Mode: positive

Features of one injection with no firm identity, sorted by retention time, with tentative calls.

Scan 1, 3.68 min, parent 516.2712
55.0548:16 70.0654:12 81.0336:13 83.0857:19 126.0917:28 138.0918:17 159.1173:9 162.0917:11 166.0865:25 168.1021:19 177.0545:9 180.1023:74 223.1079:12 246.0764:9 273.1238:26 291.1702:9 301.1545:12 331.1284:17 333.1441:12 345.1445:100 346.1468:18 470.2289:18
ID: Peaks explained: 345.1445 C18H21N2O5+, 273.1238 C15H17N2O3+, 180.1023 C10H14NO2+, 166.0865 C9H12NO2+, 126.0917 C7H12NO+, 83.0857 C6H11+. Tentative composition C27H38N3O7+.

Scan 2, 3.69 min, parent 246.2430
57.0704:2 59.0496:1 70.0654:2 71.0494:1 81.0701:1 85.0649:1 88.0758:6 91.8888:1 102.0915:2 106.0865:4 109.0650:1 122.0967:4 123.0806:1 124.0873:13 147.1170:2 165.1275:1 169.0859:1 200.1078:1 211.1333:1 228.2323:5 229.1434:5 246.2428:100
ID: Peaks explained: 228.2323 C14H30NO+, 81.0701 C6H9+, 71.0494 C4H7O+, 57.0704 C4H9+. Ion formula C14H32NO2+; adduct and structure open.

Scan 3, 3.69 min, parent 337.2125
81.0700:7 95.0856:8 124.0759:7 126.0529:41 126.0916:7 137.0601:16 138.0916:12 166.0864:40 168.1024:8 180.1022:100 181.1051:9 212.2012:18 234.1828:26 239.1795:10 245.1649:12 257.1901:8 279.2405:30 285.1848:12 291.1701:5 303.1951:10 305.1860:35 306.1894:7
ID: Precursor loses CH4O to 305.1860. Fragments with one fitting formula: 168.1024 C9H14NO2+, 138.0916 C8H12NO+, 137.0601 C8H9O2+, 126.0916 C7H12NO+, 124.0759 C7H10NO+, 95.0856 C7H11+, 81.0700 C6H9+.
